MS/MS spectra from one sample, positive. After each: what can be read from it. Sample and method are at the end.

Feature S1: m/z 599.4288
>50%	599.4290 [C35H60NaO6+ precursor]
20-50%	397.2711 [C24H38NaO3+]
5-20%	225.1460 [C11H22NaO3+]
<5%	182.0812	398.2701
Call: Ion formula probably C35H60NaO6+. This ion alone may not settle the call. RT 434 s.

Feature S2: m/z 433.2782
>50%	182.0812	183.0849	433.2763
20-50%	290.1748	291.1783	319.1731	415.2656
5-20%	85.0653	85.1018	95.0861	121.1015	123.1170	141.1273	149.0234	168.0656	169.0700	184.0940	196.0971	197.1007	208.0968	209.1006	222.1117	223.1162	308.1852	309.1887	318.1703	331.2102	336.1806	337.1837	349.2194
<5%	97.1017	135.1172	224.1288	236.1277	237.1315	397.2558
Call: Composition C25H38NO5+; not identified further. What was isolated is the M+1 isotope of that ion. RT 435 s.

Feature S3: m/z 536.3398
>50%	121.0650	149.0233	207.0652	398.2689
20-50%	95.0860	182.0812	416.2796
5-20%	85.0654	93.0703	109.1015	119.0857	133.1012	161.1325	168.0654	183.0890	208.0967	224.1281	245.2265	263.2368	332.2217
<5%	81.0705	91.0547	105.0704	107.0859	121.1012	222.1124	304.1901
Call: Fragments with one fitting formula: 161.1325 C12H17+, 133.1012 C10H13+, 119.0857 C9H11+, 109.1015 C8H13+, 95.0860 C7H11+, 93.0703 C7H9+, 85.0654 C5H9O+. Ranked ion formulas (unconfirmed): C30H50NO5S+ (100% of fragment height); C33H46NO5+ (100% of fragment height). RT 435 s.

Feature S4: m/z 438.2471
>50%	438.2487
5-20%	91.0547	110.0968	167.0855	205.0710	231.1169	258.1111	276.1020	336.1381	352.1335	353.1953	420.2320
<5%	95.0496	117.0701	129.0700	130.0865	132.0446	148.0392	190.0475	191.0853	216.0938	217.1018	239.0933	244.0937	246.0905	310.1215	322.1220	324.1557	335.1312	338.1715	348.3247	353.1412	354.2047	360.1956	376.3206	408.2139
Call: Fragments with one fitting formula: 129.0700 C10H9+, 117.0701 C9H9+, 110.0968 C7H12N+, 95.0496 C6H7O+, 91.0547 C7H7+. Commonly read as 91.0547 (benzyl or tropylium), though other structures fit. RT 438 s.

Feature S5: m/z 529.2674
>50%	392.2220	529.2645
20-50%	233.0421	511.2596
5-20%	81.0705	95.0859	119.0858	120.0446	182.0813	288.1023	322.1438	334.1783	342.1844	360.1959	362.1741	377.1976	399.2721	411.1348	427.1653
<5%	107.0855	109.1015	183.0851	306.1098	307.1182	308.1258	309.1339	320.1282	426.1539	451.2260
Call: Fragments with one fitting formula: 119.0858 C9H11+, 95.0859 C7H11+, 81.0705 C6H9+. RT 439 s.

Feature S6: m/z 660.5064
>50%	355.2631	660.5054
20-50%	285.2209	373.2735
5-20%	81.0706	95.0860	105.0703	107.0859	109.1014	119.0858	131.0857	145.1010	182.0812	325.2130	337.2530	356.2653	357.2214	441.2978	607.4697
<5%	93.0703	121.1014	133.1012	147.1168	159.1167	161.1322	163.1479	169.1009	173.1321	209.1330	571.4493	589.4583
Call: Fragments with one fitting formula: 145.1010 C11H13+, 131.0857 C10H11+, 119.0858 C9H11+, 109.1014 C8H13+, 107.0859 C8H11+, 105.0703 C8H9+, 95.0860 C7H11+, 81.0706 C6H9+. RT 439 s.

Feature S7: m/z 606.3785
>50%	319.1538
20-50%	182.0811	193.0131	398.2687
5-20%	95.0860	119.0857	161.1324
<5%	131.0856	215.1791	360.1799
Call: Fragments with one fitting formula: 161.1324 C12H17+, 119.0857 C9H11+, 95.0860 C7H11+. Ranked ion formulas (unconfirmed): C30H57NO9P+ (100% of fragment height); C37H52NO6+ (100% of fragment height). RT 440 s.

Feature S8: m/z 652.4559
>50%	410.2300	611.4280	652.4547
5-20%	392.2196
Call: Ranked ion formulas (unconfirmed): C33H67NO9P+ (100% of fragment height). Top candidate: [M+H]+ of C33H66NO9P. Assuming C33H67NO9P+: main product ions: 611.4280 C31H64O9P+, 410.2300 C18H37NO7P+, 392.2196 C18H35NO6P+. RT 440 s.

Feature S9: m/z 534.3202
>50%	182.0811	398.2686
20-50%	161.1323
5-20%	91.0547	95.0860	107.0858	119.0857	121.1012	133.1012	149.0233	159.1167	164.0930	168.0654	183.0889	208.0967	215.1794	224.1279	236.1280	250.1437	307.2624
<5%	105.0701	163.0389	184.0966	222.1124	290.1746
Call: Fragments with one fitting formula: 161.1323 C12H17+, 159.1167 C12H15+, 133.1012 C10H13+, 121.1012 C9H13+, 119.0857 C9H11+, 107.0858 C8H11+, 95.0860 C7H11+, 91.0547 C7H7+. Commonly read as 91.0547 (benzyl or tropylium), though other structures fit. Ranked ion formulas (unconfirmed): C26H49NO8P+ (100% of fragment height); C33H44NO5+ (100% of fragment height). RT 440 s.

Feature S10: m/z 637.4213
>50%	637.4254 [C38H57N2O6+ precursor]
20-50%	131.0856 [C10H11+]	145.1012 [C11H13+]	285.2211 [C20H29O+]	286.2246	316.2270 [C20H30NO2+]	317.2304
5-20%	105.0703 [C8H9+]	132.0890	146.1047
<5%	81.0704 [C6H9+]	95.0859 [C7H11+]	106.0733	107.0861 [C8H11+]	108.0812 [C7H10N+]	118.0655 [C8H8N+]	155.0857 [C12H11+]	159.1170 [C12H15+]	171.1167 [C13H15+]	182.0814 [C9H12NO3+]	185.1331 [C14H17+]	186.1360	309.2796 [C20H37O2+]	382.3205	396.2532 [C25H34NO3+]	619.4148 [C38H55N2O5+ loss of H2O]
Call: Ion formula probably C38H57N2O6+. RT 441 s.
Chance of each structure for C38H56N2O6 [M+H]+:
- AgB+S1, CCC(C)CC1=CC(C)=CC=CC=CC(C)(O)C(OC2OCC(O)C(O)C2N)C=CC=CC(C)=CC=CC(C)=CCC(C)NC1=O: 0.15
- Silvalactam, COC1C(O)COC(OC2C=CC=CC(C)=CC=CC(C)=CCC(C)NC(=O)C(CC(C)C)=CC(C)=CC=CC=CC2(C)O)C1N: 0.11
- not listed: 0.74

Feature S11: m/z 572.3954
>50%	182.0812 [C9H12NO3+]	398.2688 [C25H36NO3+]
20-50%	119.0857 [C9H11+]	161.1324 [C12H17+]
5-20%	95.0860 [C7H11+]	121.1014 [C9H13+]	133.1012 [C10H13+]	159.1169 [C12H15+]	168.0655 [C8H10NO3+]	183.0891	184.0967 [C9H14NO3+]	208.0967 [C11H14NO3+]	215.1794 [C16H23+]	224.1280 [C12H18NO3+]	236.1278 [C13H18NO3+]
<5%	105.0702 [C8H9+]	107.0859 [C8H11+]	173.1325 [C13H17+]	222.1124 [C12H16NO3+]	290.1747 [C17H24NO3+]
Call: Ion formula probably C34H54NO6+. RT 442 s.

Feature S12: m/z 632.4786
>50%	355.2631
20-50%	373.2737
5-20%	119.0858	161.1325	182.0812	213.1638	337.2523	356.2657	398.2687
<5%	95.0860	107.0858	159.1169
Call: Fragments with one fitting formula: 161.1325 C12H17+, 119.0858 C9H11+. RT 442 s.

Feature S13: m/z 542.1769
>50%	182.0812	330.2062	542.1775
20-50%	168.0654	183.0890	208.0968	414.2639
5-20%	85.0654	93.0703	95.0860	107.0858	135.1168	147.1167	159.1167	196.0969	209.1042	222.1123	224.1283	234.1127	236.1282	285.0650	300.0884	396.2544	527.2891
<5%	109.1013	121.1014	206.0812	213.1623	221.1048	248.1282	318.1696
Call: Fragments with one fitting formula: 159.1167 C12H15+, 147.1167 C11H15+, 135.1168 C10H15+, 107.0858 C8H11+, 95.0860 C7H11+, 93.0703 C7H9+, 85.0654 C5H9O+. RT 442 s.

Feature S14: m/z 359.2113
>50%	359.2115 [C24H27N2O+ precursor]
5-20%	91.0547 [C7H7+]	147.0553 [C8H7N2O+]	161.0709 [C9H9N2O+]	173.0708 [C10H9N2O+]	197.0709 [C12H9N2O+]	273.1021 [C18H13N2O+ loss of C6H14]	274.1097 [C18H14N2O+•]
<5%	115.0544 [C9H7+]	117.0701 [C9H9+]	129.0699 [C10H9+]	143.0853 [C11H11+]	146.0598 [C9H8NO+]	160.0629	198.0789	243.1494 [C15H19N2O+]	247.0867 [C16H11N2O+]	260.1075 [C18H14NO+ loss of C6H13N]	267.1483 [C17H19N2O+ loss of C7H8]	268.1569 [C17H20N2O+•]	271.0985	272.1081 [C19H14NO+ loss of C5H13N]	275.1172 [C18H15N2O+ loss of C6H12]	287.1189 [C19H15N2O+ loss of C5H12]	288.1264 [C19H16N2O+•]	342.1845 [C24H24NO+ loss of NH3]
Call: Ion C24H27N2O+, likely [M+H]+ of C24H26N2O; structure open. RT 443 s.

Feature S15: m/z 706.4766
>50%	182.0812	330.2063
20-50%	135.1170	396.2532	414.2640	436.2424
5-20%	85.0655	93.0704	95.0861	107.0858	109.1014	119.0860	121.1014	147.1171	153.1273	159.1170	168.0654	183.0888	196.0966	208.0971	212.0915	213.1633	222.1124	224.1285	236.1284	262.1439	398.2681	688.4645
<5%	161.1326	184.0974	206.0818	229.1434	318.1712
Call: Ranked ion formulas (unconfirmed): C36H68NO12+ (94% of fragment height). Top candidate: [M+H]+ of C36H67NO12. Assuming C36H68NO12+: fragment formulas: 688.4645 C36H66NO11+, 330.2063 C20H28NO3+, 318.1712 C18H24NO4+, 262.1439 C15H20NO3+, 236.1284 C13H18NO3+, 229.1434 C12H21O4+, 224.1285 C12H18NO3+, 222.1124 C12H16NO3+, 213.1633 C16H21+, 212.0915 C10H14NO4+, 208.0971 C11H14NO3+, 206.0818 C11H12NO3+, 196.0966 C10H14NO3+, 184.0974 C9H14NO3+, 182.0812 C9H12NO3+, 168.0654 C8H10NO3+, 161.1326 C12H17+, 159.1170 C12H15+, 153.1273 C10H17O+, 147.1171 C11H15+, 135.1170 C10H15+, 121.1014 C9H13+, 119.0860 C9H11+, 109.1014 C8H13+, 107.0858 C8H11+, 95.0861 C7H11+, 93.0704 C7H9+, 85.0655 C5H9O+. RT 443 s.

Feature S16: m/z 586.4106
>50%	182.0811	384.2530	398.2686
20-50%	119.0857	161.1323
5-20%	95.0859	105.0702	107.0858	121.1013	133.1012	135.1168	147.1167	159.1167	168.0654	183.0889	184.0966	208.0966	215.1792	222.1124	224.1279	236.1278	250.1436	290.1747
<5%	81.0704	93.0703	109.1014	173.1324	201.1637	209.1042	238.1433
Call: Ranked ion formulas (unconfirmed): C35H56NO6+ (100% of fragment height). Assuming C35H56NO6+: main product ions: 398.2686 C25H36NO3+, 384.2530 C24H34NO3+, 290.1747 C17H24NO3+, 250.1436 C14H20NO3+, 238.1433 C13H20NO3+, 236.1278 C13H18NO3+, 224.1279 C12H18NO3+, 222.1124 C12H16NO3+, 215.1792 C16H23+, 208.0966 C11H14NO3+, 201.1637 C15H21+, 184.0966 C9H14NO3+, 182.0811 C9H12NO3+, 173.1324 C13H17+, 168.0654 C8H10NO3+, 161.1323 C12H17+, 159.1167 C12H15+, 147.1167 C11H15+, 135.1168 C10H15+, 133.1012 C10H13+, 121.1013 C9H13+, 119.0857 C9H11+, 109.1014 C8H13+, 107.0858 C8H11+, 105.0702 C8H9+, 95.0859 C7H11+, 93.0703 C7H9+, 81.0704 C6H9+. RT 444 s.

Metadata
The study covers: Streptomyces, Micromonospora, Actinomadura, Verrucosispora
Acquired on: Q Exactive
Study design: Marine actinomycete strains isolated from sediments were cultured under identical conditions and their ethyl acetate crude extracts profiled by untargeted LC-MS/MS. The study compares metabolite profiles across strains and genera to assess the influence of taxonomy.
This injection: material: bacterial culture crude extract; medium: medium A1; time: 7 days; method: Q Exactive, C18, positive mode; strain: PTE-034; extract: ethyl acetate
Data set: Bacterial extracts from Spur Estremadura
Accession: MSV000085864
